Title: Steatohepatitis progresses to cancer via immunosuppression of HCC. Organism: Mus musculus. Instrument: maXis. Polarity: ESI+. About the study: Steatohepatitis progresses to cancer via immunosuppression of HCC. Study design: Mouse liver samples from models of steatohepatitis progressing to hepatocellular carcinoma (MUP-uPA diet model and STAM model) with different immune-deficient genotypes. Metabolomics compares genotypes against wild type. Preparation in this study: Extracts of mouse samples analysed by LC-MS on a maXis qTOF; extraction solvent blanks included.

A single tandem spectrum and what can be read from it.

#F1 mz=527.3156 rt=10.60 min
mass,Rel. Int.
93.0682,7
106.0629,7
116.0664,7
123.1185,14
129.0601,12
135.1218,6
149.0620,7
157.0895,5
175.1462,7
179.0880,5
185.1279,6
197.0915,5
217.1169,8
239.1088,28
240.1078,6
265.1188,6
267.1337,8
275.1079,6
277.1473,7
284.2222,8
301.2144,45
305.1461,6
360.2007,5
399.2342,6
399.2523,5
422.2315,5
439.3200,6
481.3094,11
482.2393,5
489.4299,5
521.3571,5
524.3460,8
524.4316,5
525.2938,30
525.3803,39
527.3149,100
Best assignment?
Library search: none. No confident formula. Losses from the precursor: CH2O2 to 481.3094.
